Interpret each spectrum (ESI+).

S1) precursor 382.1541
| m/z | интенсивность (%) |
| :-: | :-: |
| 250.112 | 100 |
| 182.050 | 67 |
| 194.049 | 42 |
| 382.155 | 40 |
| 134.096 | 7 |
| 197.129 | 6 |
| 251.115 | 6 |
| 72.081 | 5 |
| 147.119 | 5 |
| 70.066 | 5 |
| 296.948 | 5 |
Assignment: [M+H]+ of C16H23N5O4S, probably CSc1nc(NCC=C(C)C)c2ncn(C3OC(CO)C(O)C3O)c2n1. Estimated probability 0.74. Retention 256 s.
Possible structures for C16H23N5O4S [M+H]+ (probability): CSc1nc(NCC=C(C)C)c2ncn(C3OC(CO)C(O)C3O)c2n1 74%; something else 26%
Assigned peaks: 70.066: C4H8N+; 72.081: C4H10N+; 134.096: C9H12N+; 182.050: C6H8N5S+; 197.129: C10H17N2O2+; 250.112: C11H16N5S+ (piece *n1cnc2c(NCC=C(C)C)nc(SC)nc21); 382.155: C16H24N5O4S+ (precursor)

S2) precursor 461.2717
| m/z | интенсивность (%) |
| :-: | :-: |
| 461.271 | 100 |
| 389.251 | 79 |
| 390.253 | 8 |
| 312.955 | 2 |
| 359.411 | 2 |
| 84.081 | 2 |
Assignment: Likely formula C21H42O9 ([M+Na]+, ion C21H42NaO9+). Estimated probability 0.78. Retention 257 s.
Possible structures for C21H42O9 [M+Na]+ (probability): CC(O)COC(C)COC(C)COC(C)COC(C)COC(C)COCCC(=O)O 24%; CC(O)COC(C)COC(C)COC(C)COC(C)COC(C)COC(C)C(=O)O (in silico) 11%; something else 65%
Assigned peaks: 389.251: C18H38NaO7+ loss of C3H4O2; 461.271: C21H42NaO9+ (precursor)

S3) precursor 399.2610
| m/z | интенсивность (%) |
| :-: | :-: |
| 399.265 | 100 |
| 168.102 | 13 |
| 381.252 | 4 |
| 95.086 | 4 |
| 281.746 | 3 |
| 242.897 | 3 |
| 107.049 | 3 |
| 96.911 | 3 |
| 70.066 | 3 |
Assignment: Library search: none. Formula: undetermined. Precursor loses H2O to 381.252. Small ions: 95.086 C7H11+. Retention 258 s.

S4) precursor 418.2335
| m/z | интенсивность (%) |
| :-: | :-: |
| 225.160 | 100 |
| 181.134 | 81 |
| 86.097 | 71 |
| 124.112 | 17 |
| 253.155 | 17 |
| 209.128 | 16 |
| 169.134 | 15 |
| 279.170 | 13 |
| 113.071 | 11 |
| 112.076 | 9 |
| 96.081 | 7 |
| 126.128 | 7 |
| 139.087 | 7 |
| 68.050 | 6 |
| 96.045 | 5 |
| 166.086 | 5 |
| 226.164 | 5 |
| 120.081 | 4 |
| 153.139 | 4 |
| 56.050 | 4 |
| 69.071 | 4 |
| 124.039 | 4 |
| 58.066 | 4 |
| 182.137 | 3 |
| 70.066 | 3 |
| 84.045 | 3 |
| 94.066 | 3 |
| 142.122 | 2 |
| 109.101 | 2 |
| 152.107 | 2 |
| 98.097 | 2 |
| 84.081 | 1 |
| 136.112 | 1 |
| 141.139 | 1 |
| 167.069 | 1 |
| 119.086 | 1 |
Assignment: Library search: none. Tentative formulas, best first: C22H32N3O5+, score 0.68. If right, neutral C22H31N3O5, [M+H]+. Assuming C22H32N3O5+: assigned ions: 279.170 C15H23N2O3+, 253.155 C13H21N2O3+, 225.160 C12H21N2O2+, 209.128 C11H17N2O2+, 181.134 C10H17N2O+, 169.134 C9H17N2O+, 166.086 C9H12NO2+, 153.139 C9H17N2+, 139.087 C7H11N2O+, 126.128 C8H16N+, 124.112 C8H14N+, 120.081 C8H10N+, 113.071 C5H9N2O+, 112.076 C6H10NO+, 96.081 C6H10N+, 96.045 C5H6NO+, 86.097 C5H12N+, 68.050 C4H6N+, 56.050 C3H6N+. Retention 261 s.

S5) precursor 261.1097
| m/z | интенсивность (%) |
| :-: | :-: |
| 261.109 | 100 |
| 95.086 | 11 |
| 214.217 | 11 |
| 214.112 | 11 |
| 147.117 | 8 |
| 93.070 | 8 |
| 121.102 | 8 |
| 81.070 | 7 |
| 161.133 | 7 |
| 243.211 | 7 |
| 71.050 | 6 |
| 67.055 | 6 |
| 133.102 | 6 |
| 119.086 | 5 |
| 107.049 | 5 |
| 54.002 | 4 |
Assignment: Likely formula C13H18O4 ([M+Na]+, ion C13H18NaO4+). This scan alone may not settle the call. Estimated probability 0.71. Retention 261 s.
Assigned peaks: 67.055: C5H7+; 71.050: C4H7O+; 81.070: C6H9+; 93.070: C7H9+; 95.086: C7H11+; 107.049: C7H7O+; 119.086: C9H11+; 121.102: C9H13+; 133.102: C10H13+; 147.117: C11H15+; 261.109: C13H18NaO4+ (precursor)

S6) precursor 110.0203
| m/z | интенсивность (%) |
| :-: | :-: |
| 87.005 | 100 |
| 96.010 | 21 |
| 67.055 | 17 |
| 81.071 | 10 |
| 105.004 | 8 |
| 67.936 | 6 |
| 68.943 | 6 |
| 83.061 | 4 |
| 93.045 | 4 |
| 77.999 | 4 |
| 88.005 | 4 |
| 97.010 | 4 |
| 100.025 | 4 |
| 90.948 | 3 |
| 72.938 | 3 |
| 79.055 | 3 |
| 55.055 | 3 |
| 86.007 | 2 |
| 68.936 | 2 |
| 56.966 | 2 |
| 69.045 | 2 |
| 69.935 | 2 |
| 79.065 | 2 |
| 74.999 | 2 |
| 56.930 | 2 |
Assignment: Likely magnesium adduct ion: MgC2H4N3O+. This scan alone may not settle the call. Estimated probability 0.90. Retention 262 s.

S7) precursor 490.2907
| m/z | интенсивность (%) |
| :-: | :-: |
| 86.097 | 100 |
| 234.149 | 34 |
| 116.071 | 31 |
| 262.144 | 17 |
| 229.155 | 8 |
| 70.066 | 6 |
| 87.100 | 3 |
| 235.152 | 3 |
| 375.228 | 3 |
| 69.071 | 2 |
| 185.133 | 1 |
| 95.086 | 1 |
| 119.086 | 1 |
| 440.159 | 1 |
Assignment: Tentative composition C26H40N3O6+. Class: Carboxylic acids and derivatives. Estimated probability 0.86. Retention 272 s.
Assigned peaks: 70.066: C4H8N+; 86.097: C5H12N+; 116.071: C5H10NO2+; 229.155: C11H21N2O3+; 234.149: C14H20NO2+; 262.144: C15H20NO3+

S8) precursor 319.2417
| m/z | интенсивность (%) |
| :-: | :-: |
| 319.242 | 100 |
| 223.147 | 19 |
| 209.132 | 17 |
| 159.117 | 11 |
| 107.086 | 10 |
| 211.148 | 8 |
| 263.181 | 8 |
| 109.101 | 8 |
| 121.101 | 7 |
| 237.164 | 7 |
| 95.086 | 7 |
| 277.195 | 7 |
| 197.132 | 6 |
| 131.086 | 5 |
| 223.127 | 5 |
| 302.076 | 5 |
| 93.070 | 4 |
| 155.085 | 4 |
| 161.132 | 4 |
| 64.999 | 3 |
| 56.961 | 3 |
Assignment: Tentative composition C24H31+. Estimated probability 0.77. Retention 273 s.
Assigned peaks: 93.070: C7H9+; 95.086: C7H11+; 107.086: C8H11+; 109.101: C8H13+; 121.101: C9H13+; 131.086: C10H11+; 155.085: C12H11+; 159.117: C12H15+; 161.132: C12H17+; 197.132: C15H17+; 209.132: C16H17+; 211.148: C16H19+; 237.164: C18H21+ loss of C6H10; 277.195: C21H25+ loss of C3H6; 319.242: C24H31+ (precursor)

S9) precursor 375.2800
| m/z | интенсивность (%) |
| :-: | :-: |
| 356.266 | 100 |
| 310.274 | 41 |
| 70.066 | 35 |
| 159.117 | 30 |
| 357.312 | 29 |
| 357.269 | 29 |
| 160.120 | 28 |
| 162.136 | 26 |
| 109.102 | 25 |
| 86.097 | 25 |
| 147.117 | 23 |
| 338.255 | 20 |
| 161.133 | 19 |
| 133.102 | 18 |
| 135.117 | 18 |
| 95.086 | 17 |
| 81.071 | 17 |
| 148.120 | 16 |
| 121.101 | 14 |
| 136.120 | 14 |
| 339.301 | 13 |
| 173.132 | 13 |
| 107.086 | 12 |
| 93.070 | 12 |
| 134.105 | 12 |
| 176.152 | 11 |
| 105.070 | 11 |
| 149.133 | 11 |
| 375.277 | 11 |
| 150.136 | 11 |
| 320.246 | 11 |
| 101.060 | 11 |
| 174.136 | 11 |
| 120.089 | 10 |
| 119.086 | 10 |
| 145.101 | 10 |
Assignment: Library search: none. Formula: undetermined. Small ions: 161.133 C12H17+, 159.117 C12H15+, 149.133 C11H17+, 147.117 C11H15+, 145.101 C11H13+, 135.117 C10H15+, 133.102 C10H13+, 121.101 C9H13+, 119.086 C9H11+, 109.102 C8H13+, 107.086 C8H11+, 105.070 C8H9+, 101.060 C5H9O2+, 95.086 C7H11+, 93.070 C7H9+, 86.097 C5H12N+, 81.071 C6H9+. Retention 274 s.

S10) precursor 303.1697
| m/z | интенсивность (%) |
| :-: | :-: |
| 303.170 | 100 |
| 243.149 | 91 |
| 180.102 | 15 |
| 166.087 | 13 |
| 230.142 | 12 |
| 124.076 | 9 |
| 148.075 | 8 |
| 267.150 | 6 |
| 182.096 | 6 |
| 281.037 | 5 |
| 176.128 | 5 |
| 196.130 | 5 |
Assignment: [M+H]+ of C17H22N2O3; a weak lead is CCC1=C(C)C(=O)NC1=Cc1[nH]c(C)c(CCC(=O)O)c1C or something close to it. Estimated probability 0.51. Retention 274 s.
Possible structures for C17H22N2O3 [M+H]+ (probability): CCC1=C(C)C(=O)NC1=Cc1[nH]c(C)c(CCC(=O)O)c1C 29%; CCC1=C(CC)C(=Cc2[nH]cc(CCC(=O)O)c2C)NC1=O 5%; CCC1=C(C)C(=O)NC1=Cc1cc(C)c(CCCC(=O)O)[nH]1 4%; something else 62%
Assigned peaks: 124.076: C7H10NO+; 148.075: C9H10NO+; 166.087: C9H12NO2+; 176.128: C8H18NO3+; 180.102: C10H14NO2+; 182.096: C13H12N+; 230.142: C14H18N2O+•; 243.149: C15H19N2O+ loss of C2H4O2; 267.150: C17H19N2O+ loss of 2 H2O; 303.170: C17H23N2O3+ (precursor)

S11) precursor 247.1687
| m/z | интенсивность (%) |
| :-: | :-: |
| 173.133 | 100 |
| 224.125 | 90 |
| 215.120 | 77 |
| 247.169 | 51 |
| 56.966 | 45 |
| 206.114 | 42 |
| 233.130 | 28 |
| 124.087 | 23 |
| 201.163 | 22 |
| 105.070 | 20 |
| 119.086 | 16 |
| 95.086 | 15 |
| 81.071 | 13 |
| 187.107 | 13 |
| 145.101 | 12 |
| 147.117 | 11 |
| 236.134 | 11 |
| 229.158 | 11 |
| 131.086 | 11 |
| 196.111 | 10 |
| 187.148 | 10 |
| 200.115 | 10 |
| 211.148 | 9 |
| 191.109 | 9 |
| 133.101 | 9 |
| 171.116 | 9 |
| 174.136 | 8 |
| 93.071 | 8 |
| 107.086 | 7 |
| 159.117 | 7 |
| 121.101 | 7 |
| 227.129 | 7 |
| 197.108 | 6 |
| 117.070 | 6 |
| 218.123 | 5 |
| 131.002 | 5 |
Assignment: The ion is C16H23O2+. Retention 276 s.

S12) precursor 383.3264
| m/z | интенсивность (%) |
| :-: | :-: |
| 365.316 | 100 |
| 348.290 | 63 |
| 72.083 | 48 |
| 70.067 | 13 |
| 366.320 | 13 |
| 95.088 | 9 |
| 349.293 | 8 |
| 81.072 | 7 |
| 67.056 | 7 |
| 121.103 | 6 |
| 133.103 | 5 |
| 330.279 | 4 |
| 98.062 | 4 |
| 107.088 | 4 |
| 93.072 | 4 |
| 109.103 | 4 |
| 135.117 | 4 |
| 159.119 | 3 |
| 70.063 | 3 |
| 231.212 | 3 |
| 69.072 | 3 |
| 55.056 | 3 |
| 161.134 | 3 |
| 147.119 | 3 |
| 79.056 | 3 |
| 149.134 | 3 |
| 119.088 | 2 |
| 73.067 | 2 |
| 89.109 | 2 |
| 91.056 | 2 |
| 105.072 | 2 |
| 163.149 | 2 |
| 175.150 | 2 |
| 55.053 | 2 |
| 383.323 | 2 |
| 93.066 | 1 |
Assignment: Tentative composition C22H43N2O3+. This ion alone may not settle the call. Estimated probability 0.71. Retention 277 s.
Assigned peaks: 330.279: C22H36NO+ loss of 2 H2O + NH3; 348.290: C22H38NO2+ loss of H2O + NH3; 365.316: C22H41N2O2+ loss of H2O; 383.323: C22H43N2O3+ (precursor)

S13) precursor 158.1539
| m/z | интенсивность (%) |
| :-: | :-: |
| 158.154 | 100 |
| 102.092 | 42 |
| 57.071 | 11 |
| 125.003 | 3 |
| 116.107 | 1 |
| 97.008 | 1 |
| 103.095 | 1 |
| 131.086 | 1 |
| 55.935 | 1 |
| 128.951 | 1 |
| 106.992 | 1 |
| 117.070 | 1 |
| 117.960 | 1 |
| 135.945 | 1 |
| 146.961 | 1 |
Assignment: Likely formula C9H19NO ([M+H]+, ion C9H20NO+). This scan alone may not settle the call. Estimated probability 0.92. Retention 277 s.
Assigned peaks: 57.071: C4H9+; 102.092: C5H12NO+ loss of C4H8; 158.154: C9H20NO+ (precursor)

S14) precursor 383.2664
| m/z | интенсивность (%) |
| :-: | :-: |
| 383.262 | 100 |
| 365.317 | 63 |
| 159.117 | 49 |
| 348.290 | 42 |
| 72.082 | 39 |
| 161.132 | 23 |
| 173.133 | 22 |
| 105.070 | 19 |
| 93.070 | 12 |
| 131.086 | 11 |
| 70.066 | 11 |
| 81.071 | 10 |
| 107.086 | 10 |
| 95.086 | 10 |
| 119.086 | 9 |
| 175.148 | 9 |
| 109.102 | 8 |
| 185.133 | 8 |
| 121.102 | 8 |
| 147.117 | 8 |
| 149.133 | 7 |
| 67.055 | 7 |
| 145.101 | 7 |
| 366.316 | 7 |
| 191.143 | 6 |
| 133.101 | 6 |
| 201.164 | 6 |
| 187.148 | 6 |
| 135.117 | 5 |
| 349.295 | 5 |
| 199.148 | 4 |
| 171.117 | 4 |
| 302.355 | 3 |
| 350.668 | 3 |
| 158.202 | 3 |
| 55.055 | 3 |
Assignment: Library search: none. Formula: undetermined. Small ions: 173.133 C13H17+, 171.117 C13H15+, 161.132 C12H17+, 159.117 C12H15+, 149.133 C11H17+, 147.117 C11H15+, 135.117 C10H15+, 133.101 C10H13+, 131.086 C10H11+, 121.102 C9H13+, 119.086 C9H11+, 109.102 C8H13+, 107.086 C8H11+, 105.070 C8H9+, 95.086 C7H11+, 93.070 C7H9+, 81.071 C6H9+. Retention 278 s.

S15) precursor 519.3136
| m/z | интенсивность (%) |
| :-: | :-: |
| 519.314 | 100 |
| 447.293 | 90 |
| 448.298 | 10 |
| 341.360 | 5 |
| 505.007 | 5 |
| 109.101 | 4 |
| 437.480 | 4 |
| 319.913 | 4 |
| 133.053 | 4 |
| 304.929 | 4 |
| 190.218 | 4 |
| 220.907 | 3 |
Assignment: Tentative composition C24H48NaO10+. This scan alone may not settle the call. Estimated probability 0.70. Retention 279 s.
Assigned peaks: 109.101: C8H13+; 447.293: C21H44NaO8+ loss of C3H4O2; 519.314: C24H48NaO10+ (precursor)

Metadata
Sample origin: Rattus norvegicus
Acquired on: Q Exactive
Extract: methanol-water methanol-water (1:1)
Latitude and longitude as deposited: 42.06 N, 87.67 W
Material: feces
Treatment: prebiotic diet (GOS and polydextrose)
Strain: Sprague Dawley
Time: time point 1
Method: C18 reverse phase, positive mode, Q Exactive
Dataset: ONR Primary - Stool and Plasma
Tags: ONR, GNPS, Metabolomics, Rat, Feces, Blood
